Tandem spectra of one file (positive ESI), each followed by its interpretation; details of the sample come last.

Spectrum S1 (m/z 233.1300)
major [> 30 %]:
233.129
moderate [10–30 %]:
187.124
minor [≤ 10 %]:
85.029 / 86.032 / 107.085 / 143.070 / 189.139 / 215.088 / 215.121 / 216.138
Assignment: C13H17N2O2+; most likely C13H16N2O2 as [M+H]+. No structure assigned. Confidence 0.70. RT = 122 s.
Assigned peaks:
  85.029 = C4H5O2+
  107.085 = C8H11+
  187.124 = C12H15N2+
  189.139 = C12H17N2+
  233.129 = precursor

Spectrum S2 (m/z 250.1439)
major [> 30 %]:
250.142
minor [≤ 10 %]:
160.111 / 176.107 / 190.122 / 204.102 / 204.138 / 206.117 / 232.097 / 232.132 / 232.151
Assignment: Losses from the precursor: H2O to 232.132, CH2O2 to 204.138, C2H6O to 204.102, C2H4O2 to 190.122. RT = 134 s

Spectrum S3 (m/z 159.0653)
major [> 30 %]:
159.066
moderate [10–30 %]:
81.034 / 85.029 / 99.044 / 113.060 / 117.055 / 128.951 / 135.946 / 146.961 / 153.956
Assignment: C7H11O4+; most likely C7H10O4 as [M+H]+. No structure assigned. Confidence 0.89. RT = 125 s.
Assigned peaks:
  81.034 = C5H5O+
  85.029 = C4H5O2+
  99.044 = C5H7O2+
  113.060 = C6H9O2+
  117.055 = C5H9O3+
  159.066 = precursor

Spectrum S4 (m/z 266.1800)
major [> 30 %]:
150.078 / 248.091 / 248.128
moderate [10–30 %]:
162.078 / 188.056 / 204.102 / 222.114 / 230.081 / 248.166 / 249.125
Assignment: Unknown. RT = 128 s

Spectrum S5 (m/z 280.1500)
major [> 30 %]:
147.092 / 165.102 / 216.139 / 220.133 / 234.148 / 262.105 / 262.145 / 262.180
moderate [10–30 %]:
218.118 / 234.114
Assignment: Small ions: 165.102 C9H13N2O+, 147.092 C9H11N2+. RT = 122 s

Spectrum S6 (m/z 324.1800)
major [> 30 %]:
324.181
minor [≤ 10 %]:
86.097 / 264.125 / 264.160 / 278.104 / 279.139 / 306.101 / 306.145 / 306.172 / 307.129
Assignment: Small ions: 86.097 C5H12N+. Often a marker: 86.097 (leucine or isoleucine immonium); isomers are possible. RT = 124 s

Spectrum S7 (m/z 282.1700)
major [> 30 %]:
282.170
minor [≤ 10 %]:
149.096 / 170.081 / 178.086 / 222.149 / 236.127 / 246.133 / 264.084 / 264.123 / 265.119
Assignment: C15H24NO4+; most likely C15H23NO4 as [M+H]+. No structure assigned. RT = 119 s

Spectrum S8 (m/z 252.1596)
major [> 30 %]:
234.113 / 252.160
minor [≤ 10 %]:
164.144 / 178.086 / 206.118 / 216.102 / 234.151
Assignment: Tentative composition C14H22NO3+. RT = 128 s

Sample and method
Source given for the study: environmental samples
Instrument: Q Exactive
Setting: coral reef, Moorea
Extract: solid-phase extraction (PPL)
Material: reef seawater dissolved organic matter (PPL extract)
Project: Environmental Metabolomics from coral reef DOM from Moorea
